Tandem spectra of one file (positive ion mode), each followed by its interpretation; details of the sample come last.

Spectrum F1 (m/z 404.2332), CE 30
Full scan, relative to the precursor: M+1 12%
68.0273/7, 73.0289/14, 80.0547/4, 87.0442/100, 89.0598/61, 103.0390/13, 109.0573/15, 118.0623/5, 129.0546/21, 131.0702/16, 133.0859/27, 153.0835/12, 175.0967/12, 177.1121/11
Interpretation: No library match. No confident formula. By mass alone: 131.0702 C6H11O3+, 129.0546 C6H9O3+, 103.0390 C4H7O3+, 89.0598 C4H9O2+, 87.0442 C4H7O2+, 73.0289 C3H5O2+. Often a marker: 89.0598 (polyethylene glycol unit); isomers are possible. tR 8.1 min.

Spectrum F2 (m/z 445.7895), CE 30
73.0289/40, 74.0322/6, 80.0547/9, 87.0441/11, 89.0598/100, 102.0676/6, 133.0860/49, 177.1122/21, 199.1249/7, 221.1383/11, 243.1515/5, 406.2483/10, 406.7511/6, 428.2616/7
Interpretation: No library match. No confident formula. By mass alone: 89.0598 C4H9O2+, 87.0441 C4H7O2+, 73.0289 C3H5O2+. Often a marker: 89.0598 (polyethylene glycol unit); isomers are possible. The spectrum may be mixed. tR 8.1 min.

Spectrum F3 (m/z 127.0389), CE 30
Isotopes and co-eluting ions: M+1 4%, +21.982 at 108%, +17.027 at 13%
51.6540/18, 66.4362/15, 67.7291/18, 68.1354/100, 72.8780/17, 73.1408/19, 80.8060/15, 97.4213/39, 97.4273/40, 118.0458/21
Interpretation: Tentative composition C6H7O3+. This ion alone may not settle the call. Some main peaks are unassigned, so the spectrum may be mixed. tR 8.1 min.

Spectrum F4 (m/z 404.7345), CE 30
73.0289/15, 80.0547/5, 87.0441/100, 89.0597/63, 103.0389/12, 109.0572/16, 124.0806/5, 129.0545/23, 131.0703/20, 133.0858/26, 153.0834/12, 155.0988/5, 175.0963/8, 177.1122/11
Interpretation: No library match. No confident formula. By mass alone: 131.0703 C6H11O3+, 129.0545 C6H9O3+, 103.0389 C4H7O3+, 89.0597 C4H9O2+, 87.0441 C4H7O2+, 73.0289 C3H5O2+. Often a marker: 89.0597 (polyethylene glycol unit); isomers are possible. The spectrum may be mixed. tR 8.1 min.

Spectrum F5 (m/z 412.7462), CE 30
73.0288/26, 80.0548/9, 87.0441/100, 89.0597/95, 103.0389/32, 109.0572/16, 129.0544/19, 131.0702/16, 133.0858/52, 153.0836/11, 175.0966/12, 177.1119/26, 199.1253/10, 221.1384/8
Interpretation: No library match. No confident formula. By mass alone: 131.0702 C6H11O3+, 129.0544 C6H9O3+, 103.0389 C4H7O3+, 89.0597 C4H9O2+, 87.0441 C4H7O2+, 73.0288 C3H5O2+. Often a marker: 89.0597 (polyethylene glycol unit); isomers are possible. The spectrum may be mixed. tR 8.1 min.

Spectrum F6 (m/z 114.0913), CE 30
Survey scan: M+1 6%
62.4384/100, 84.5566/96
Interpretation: Tentative composition C6H12NO+. A better scan would help confirm this. Some main peaks are unassigned, so the spectrum may be mixed. tR 8.2 min.

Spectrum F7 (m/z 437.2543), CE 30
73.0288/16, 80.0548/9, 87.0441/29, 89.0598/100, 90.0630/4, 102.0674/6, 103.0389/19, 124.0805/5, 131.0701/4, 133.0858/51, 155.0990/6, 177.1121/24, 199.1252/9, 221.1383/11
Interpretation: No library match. Candidate ion formulas, none certain: C24H37O7+ (score 0.59, explains 76%). If C24H37O7+: peaks explained: 131.0701 C6H11O3+, 103.0389 C4H7O3+, 87.0441 C4H7O2+, 73.0288 C3H5O2+. The spectrum may be mixed. tR 8.2 min.

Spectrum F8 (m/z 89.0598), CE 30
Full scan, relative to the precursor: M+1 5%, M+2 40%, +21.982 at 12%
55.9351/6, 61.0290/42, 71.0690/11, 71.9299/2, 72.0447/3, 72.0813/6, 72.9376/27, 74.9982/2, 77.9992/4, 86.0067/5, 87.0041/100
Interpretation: Tentative composition C4H9O2+. May be an in-source fragment. Some main peaks are unassigned, so the spectrum may be mixed. tR 8.2 min.

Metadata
Instrument: Thermo Scientific Q Exactive Plus
MassIVE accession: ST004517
